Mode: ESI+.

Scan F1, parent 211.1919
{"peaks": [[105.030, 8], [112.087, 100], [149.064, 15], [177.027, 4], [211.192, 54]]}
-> Tentative composition C11H23N4+. Retention 2.8 min.

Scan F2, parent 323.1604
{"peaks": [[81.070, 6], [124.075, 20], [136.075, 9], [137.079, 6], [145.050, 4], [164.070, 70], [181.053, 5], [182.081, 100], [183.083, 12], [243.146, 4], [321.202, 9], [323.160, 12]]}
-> Tentative composition C16H23N2O5+. Retention 2.6 min.

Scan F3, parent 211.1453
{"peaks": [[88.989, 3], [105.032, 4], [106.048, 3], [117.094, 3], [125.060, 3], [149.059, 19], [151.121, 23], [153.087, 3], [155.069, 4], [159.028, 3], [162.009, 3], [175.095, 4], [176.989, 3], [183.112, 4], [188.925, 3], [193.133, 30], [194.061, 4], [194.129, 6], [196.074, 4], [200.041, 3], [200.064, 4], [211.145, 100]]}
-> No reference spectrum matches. No confident formula. Fragments with one fitting formula: 125.060 C7H9O2+. Retention 2.5 min.

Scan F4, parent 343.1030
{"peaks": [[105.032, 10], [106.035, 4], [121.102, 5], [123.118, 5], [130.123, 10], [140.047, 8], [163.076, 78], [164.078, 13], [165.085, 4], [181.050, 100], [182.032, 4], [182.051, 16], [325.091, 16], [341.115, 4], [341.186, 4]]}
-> Tentative composition C15H19O9+. A better scan would help confirm this. Retention 2.7 min.

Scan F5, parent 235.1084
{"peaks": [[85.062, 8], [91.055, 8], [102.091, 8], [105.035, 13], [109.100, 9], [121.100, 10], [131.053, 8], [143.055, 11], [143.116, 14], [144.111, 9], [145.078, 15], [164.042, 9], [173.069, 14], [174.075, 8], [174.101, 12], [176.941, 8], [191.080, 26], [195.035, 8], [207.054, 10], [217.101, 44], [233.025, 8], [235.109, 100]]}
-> Composition C12H15N2O3+; not identified further. A better scan would help confirm this. Retention 2.6 min.

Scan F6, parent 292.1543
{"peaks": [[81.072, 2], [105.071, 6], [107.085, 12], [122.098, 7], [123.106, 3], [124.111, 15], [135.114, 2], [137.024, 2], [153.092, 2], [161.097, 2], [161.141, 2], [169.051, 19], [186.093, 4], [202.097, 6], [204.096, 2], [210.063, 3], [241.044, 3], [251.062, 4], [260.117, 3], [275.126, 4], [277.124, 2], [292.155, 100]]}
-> Peaks explained: 161.097 C11H13O+, 137.024 C7H5O3+, 107.085 C8H11+, 105.071 C8H9+. Tentative composition C16H22NO4+. Retention 2.5 min.

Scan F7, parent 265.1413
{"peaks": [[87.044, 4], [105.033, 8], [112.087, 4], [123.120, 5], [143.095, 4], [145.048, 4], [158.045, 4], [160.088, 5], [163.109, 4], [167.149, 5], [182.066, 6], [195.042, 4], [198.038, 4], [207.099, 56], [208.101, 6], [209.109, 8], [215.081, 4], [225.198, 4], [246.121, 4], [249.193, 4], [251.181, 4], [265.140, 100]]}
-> Assigned ions: 207.099 C10H16NaO3+, 105.033 C7H5O+. Tentative composition C13H22NaO4+. Retention 2.5 min.

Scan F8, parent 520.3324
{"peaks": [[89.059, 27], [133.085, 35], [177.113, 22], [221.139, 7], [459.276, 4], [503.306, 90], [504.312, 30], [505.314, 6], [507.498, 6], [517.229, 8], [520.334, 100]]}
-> Main product ions: 503.306 C22H47O12+, 133.085 C6H13O3+, 89.059 C4H9O2+. Likely undecaethylene glycol, OCCOCCOCCOCCOCCOCCOCCOCCOCCOCCOCCO (C22H46O12, [M+NH4]+). Retention 2.6 min.
Structure candidates for C22H46O12 [M+NH4]+, most likely first: undecaethylene glycol, OCCOCCOCCOCCOCCOCCOCCOCCOCCOCCOCCO 0.84; something else 0.16

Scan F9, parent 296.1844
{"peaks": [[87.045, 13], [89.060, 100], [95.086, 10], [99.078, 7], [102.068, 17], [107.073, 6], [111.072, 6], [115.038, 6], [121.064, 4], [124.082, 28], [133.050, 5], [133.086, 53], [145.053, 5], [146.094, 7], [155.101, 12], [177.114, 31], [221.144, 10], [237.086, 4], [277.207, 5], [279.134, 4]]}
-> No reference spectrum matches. No confident formula. Fragments with one fitting formula: 133.086 C6H13O3+, 95.086 C7H11+, 89.060 C4H9O2+. Retention 2.8 min.

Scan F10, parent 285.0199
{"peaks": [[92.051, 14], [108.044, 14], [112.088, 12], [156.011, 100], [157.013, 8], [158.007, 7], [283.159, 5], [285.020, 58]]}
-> Tentatively Sulfachloropyridazine, Nc1ccc(S(=O)(=O)Nc2ccc(Cl)nn2)cc1 (C10H9ClN4O2S, [M+H]+). A better scan would help confirm this. Retention 2.6 min.
Structure candidates for C10H9ClN4O2S [M+H]+, most likely first: Sulfachloropyridazine, Nc1ccc(S(=O)(=O)Nc2ccc(Cl)nn2)cc1 0.67; Sulfaclozine, Nc1ccc(S(=O)(=O)Nc2cncc(Cl)n2)cc1 0.12; something else 0.21

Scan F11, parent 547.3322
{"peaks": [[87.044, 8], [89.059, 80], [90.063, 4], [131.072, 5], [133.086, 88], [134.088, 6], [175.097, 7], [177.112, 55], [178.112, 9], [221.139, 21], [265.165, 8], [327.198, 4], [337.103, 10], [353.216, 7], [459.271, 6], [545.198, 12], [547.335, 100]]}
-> Peaks explained: 221.139 C10H21O5+, 177.112 C8H17O4+, 133.086 C6H13O3+, 89.059 C4H9O2+. Tentatively dodecaethylene glycol, OCCOCCOCCOCCOCCOCCOCCOCCOCCOCCOCCOCCO (C24H50O13, [M+H]+). Likely class: Organooxygen compounds. Retention 2.7 min.
Structure candidates for C24H50O13 [M+H]+, most likely first: dodecaethylene glycol, OCCOCCOCCOCCOCCOCCOCCOCCOCCOCCOCCOCCO 0.70; something else 0.30

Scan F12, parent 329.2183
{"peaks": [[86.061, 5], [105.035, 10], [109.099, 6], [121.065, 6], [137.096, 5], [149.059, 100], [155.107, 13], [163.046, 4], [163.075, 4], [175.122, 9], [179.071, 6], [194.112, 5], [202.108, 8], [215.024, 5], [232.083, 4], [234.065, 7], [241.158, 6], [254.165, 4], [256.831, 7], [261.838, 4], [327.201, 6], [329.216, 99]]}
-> Tentative composition C15H29N4O4+. A better scan would help confirm this. Retention 2.7 min.

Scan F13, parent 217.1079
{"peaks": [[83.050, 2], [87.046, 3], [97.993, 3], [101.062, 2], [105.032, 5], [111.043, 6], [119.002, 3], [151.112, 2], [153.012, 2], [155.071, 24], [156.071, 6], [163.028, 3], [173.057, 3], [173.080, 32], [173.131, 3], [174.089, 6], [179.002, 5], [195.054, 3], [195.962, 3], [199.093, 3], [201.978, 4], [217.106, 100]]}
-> Tentative composition C10H17O5+. A better scan would help confirm this. Retention 2.5 min.

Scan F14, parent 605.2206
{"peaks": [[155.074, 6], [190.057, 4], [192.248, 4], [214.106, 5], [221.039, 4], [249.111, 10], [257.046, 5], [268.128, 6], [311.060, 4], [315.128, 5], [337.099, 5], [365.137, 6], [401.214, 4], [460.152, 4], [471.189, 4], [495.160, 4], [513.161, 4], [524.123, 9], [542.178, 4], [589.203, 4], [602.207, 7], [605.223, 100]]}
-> Tentative composition C28H38NaO13+. A better scan would help confirm this. Retention 2.6 min.

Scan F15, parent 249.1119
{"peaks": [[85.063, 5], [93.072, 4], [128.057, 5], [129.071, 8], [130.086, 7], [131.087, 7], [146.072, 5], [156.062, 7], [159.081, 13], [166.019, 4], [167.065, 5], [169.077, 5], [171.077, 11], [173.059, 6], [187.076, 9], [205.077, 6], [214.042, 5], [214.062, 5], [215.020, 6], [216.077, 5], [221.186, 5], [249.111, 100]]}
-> Peaks explained: 187.076 C12H11O2+, 159.081 C11H11O+. Tentative composition C14H17O4+. Retention 2.7 min.

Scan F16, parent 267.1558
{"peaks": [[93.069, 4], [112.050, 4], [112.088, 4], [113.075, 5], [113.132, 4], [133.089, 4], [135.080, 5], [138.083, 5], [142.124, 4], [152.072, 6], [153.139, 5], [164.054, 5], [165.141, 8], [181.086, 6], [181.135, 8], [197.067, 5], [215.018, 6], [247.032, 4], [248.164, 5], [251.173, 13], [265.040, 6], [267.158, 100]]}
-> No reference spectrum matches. No confident formula. Fragments with one fitting formula: 112.050 C4H6N3O+. Retention 2.5 min.

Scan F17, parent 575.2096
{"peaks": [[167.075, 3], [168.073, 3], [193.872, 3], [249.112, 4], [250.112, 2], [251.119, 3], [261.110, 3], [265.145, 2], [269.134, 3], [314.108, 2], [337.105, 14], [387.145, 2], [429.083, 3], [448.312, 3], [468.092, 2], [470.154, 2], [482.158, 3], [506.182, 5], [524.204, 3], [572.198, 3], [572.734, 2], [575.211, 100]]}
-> Tentative composition C27H36NaO12+. A better scan would help confirm this. Retention 2.7 min.

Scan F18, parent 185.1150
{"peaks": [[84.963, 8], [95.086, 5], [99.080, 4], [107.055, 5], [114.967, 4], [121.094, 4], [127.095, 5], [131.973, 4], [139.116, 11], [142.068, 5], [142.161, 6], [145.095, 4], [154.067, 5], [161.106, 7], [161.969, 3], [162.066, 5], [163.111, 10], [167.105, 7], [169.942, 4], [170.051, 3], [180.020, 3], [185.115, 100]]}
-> Tentative composition C8H18NaO3+. A better scan would help confirm this. Retention 2.8 min.

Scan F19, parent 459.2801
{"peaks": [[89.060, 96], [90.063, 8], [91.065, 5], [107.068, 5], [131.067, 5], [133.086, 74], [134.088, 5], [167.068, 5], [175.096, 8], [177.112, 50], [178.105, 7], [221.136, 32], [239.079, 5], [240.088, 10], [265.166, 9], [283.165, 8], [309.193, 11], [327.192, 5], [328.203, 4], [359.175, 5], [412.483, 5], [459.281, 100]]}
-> Likely decaethylene glycol, OCCOCCOCCOCCOCCOCCOCCOCCOCCOCCO (C20H42O11, [M+H]+). Likely class: Organooxygen compounds. Retention 2.6 min.
Structure candidates for C20H42O11 [M+H]+, most likely first: decaethylene glycol, OCCOCCOCCOCCOCCOCCOCCOCCOCCOCCO 0.82; something else 0.18

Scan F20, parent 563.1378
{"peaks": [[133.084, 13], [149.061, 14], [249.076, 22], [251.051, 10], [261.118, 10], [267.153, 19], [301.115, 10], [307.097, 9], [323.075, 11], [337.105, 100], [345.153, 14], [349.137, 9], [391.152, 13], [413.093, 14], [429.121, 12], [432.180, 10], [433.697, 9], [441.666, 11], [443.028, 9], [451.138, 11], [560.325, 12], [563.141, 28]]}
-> Tentative composition C24H28NaO14+. A better scan would help confirm this. Retention 2.6 min.

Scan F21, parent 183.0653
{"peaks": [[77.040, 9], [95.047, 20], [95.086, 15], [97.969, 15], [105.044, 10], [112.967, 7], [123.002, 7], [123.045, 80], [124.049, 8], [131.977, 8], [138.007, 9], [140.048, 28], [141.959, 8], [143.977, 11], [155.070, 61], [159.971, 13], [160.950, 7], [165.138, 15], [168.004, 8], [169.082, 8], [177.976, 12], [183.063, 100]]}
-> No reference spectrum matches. No confident formula. Neutral losses: CO to 155.070, C2H7N to 138.007. Fragments with one fitting formula: 155.070 C8H11O3+. Retention 2.5 min.

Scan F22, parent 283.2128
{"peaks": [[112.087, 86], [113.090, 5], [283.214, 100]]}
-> Tentative composition C14H27N4O2+. Retention 2.7 min.

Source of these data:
Sample origin: Homo sapiens
Mass spectrometer: maXis
Material: feces
Study: Danone fermentation study
Keywords: fecal, fermentation, fermented foods
